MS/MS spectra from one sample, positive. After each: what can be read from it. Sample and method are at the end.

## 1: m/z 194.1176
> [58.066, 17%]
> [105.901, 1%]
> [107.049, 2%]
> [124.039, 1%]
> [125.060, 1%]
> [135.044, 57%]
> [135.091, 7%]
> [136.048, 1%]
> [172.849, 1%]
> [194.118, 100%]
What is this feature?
[M]+ of C11H16NO2; best candidate, uncertain: (4-carboxyphenyl)methyl-trimethylazanium, C[N+](C)(C)Cc1ccc(C(=O)O)cc1. RT 0.8 min.
Peaks: 194.118 C11H16NO2+ (precursor); 135.044 C8H7O2+ (C3H9N lost); 58.066 C3H8N+
Chance of each structure for C11H16NO2 [M]+: (4-carboxyphenyl)methyl-trimethylazanium, C[N+](C)(C)Cc1ccc(C(=O)O)cc1: 0.57; (3-carboxyphenyl)methyl-trimethylazanium, C[N+](C)(C)Cc1cccc(C(=O)O)c1: 0.06; not listed: 0.37

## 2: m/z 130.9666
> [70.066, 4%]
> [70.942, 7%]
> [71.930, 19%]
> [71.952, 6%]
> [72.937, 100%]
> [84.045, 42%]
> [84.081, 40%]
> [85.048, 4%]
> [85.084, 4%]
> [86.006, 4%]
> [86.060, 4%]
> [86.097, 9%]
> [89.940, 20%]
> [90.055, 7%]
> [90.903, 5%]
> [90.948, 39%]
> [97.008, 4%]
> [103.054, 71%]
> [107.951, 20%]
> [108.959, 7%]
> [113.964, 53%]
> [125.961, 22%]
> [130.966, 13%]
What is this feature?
Probably not a sample metabolite as such: iron adduct ion, FeC2H5NO2+. RT 0.5 min.

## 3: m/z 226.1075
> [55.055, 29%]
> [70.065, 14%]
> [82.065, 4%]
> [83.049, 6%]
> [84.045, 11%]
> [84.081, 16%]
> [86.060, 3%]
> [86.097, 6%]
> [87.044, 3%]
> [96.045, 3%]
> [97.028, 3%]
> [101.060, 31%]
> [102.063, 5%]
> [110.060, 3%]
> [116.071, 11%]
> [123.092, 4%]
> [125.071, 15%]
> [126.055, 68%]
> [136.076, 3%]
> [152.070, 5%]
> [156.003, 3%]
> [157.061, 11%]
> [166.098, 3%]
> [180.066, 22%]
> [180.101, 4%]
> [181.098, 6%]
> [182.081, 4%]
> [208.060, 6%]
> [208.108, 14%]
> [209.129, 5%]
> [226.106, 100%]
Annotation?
Likely formula C11H15NO4 ([M+H]+, ion C11H16NO4+). RT 0.5 min.
Peaks: 226.106 C11H16NO4+ (precursor); 182.081 C9H12NO3+ (C2H4O lost); 180.101 C10H14NO2+ (CH2O2 lost); 180.066 C9H10NO3+ (C2H6O lost); 152.070 C8H10NO2+ (C3H6O2 lost); 136.076 C8H10NO+ (C3H6O3 lost); 126.055 C6H8NO2+; 116.071 C5H10NO2+; 110.060 C6H8NO+; 101.060 C5H9O2+; 97.028 C5H5O2+; 87.044 C4H7O2+; 86.097 C5H12N+; 84.081 C5H10N+; 84.045 C4H6NO+; 83.049 C5H7O+; 82.065 C5H8N+; 70.065 C4H8N+; 55.055 C4H7+
Chance of each structure for C11H15NO4 [M+H]+: 5-(3-hydroxy-2-methyl-4-oxo-1-pyridinyl)pentanoic acid, Cc1c(O)c(=O)ccn1CCCCC(=O)O: 0.09; Cc1cc(O)cc(=O)n1CCCCC(=O)O (in silico): 0.05; not listed: 0.86

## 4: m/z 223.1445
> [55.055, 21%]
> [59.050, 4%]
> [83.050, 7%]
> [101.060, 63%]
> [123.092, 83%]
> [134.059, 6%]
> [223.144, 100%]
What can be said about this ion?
Tentative composition C12H19N2O2+. RT 0.7 min.
Peaks: 223.144 C12H19N2O2+ (precursor); 134.059 C8H8NO+ (C4H11NO lost); 123.092 C7H11N2+; 101.060 C5H9O2+; 83.050 C5H7O+; 59.050 C3H7O+; 55.055 C4H7+

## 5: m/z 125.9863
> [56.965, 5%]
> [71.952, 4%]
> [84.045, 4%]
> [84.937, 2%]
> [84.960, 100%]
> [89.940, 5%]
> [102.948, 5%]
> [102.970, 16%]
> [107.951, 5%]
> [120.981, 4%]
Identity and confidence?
Reads as inorganic or metal-containing ion. RT 0.8 min.

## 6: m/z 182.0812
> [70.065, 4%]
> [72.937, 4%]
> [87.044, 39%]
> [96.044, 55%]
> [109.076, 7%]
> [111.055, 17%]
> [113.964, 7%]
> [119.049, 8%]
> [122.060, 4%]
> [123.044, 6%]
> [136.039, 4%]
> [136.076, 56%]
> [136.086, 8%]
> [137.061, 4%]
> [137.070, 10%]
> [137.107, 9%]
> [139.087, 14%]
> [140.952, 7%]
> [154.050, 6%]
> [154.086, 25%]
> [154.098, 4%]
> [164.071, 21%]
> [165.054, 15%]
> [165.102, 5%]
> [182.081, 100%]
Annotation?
Likely Tyrosine, NC(Cc1ccc(O)cc1)C(=O)O (C9H11NO3, [M+H]+). RT 0.5 min.
Peaks: 182.081 C9H12NO3+ (precursor); 165.054 C9H9O3+ (NH3 lost); 164.071 C9H10NO2+ (H2O lost); 154.086 C8H12NO2+ (CO lost); 154.050 C7H8NO3+ (C2H4 lost); 136.076 C8H10NO+ tyrosine immonium; 136.039 C7H6NO2+ (C2H6O lost); 123.044 C7H7O2+ (C2H5NO lost); 122.060 C7H8NO+ (C2H4O2 lost); 119.049 C8H7O+ (CH5NO2 lost); 96.044 C5H6NO+ (C4H6O2 lost); 87.044 C4H7O2+ (C5H5NO lost); 70.065 C4H8N+
Chance of each structure for C9H11NO3 [M+H]+: Tyrosine, NC(Cc1ccc(O)cc1)C(=O)O: 0.82; not listed: 0.18

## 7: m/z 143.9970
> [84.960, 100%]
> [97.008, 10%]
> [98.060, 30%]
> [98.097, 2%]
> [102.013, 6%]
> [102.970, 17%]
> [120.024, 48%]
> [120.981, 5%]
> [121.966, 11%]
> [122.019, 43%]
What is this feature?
Reads as inorganic or metal-containing ion. A better scan would help confirm this. RT 1.0 min.

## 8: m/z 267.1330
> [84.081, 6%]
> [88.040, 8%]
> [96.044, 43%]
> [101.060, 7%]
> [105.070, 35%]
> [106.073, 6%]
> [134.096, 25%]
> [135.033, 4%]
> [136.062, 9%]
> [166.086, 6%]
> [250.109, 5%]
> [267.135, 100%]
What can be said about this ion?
Tentative composition C13H19N2O4+. This spectrum alone may not be enough to confirm it. RT 0.6 min.
Peaks: 267.135 C13H19N2O4+ (precursor); 166.086 C9H12NO2+; 134.096 C9H12N+; 105.070 C8H9+; 101.060 C5H9O2+; 96.044 C5H6NO+; 88.040 C3H6NO2+; 84.081 C5H10N+

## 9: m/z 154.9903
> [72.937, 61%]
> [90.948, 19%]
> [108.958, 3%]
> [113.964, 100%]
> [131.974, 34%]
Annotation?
Reads as inorganic or metal-containing ion. RT 0.9 min.

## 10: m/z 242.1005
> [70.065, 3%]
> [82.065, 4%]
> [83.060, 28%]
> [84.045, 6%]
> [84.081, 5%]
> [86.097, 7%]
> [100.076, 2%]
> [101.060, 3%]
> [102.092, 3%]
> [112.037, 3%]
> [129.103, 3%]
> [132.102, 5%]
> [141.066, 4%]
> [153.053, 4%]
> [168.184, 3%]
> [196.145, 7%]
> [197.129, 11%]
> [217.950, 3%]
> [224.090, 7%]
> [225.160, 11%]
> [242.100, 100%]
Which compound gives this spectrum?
The ion is C9H17NNaO5+. RT 0.6 min.

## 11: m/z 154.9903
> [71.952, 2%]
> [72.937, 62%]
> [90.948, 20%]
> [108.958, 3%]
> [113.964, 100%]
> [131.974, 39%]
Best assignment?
Reads as inorganic or metal-containing ion. RT 0.7 min.

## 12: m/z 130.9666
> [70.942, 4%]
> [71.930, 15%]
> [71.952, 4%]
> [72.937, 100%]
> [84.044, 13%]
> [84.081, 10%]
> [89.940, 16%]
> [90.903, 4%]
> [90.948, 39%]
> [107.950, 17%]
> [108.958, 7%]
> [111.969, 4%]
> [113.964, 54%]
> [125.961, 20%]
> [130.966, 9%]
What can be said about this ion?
Reads as inorganic or metal-containing ion. RT 0.7 min.

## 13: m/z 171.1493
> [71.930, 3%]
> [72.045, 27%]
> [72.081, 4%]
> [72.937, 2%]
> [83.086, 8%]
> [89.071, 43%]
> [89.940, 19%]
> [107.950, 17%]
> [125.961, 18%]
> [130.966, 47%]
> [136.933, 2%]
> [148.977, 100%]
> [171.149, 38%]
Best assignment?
Tentative composition C9H19N2O+. Much of the strong signal is not assigned to this ion. RT 1.0 min.

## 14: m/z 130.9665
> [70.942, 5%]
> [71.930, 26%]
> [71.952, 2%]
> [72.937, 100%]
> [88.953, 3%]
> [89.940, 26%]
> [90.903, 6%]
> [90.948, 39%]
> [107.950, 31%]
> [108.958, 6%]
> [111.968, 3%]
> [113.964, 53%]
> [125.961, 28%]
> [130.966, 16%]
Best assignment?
Reads as inorganic or metal-containing ion. RT 0.1 min.

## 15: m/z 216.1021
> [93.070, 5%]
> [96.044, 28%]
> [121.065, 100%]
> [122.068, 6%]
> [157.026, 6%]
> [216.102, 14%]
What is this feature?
Likely formula C13H13NO2 ([M+H]+, ion C13H14NO2+). RT 0.8 min.
Peaks: 216.102 C13H14NO2+ (precursor); 121.065 C8H9O+ (C5H5NO lost); 96.044 C5H6NO+; 93.070 C7H9+

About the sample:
Source: Rattus norvegicus
MS platform: Q Exactive
Preparation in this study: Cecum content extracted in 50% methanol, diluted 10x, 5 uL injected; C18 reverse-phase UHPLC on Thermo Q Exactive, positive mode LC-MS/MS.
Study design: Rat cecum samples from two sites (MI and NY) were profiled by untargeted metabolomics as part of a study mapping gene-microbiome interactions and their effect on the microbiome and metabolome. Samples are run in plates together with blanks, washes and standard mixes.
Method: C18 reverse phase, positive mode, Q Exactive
Setting: site MI
Extract: 50% MeOH
Material: cecum
Dataset: CMI - SEED - Cecum Metabolomics
Accession: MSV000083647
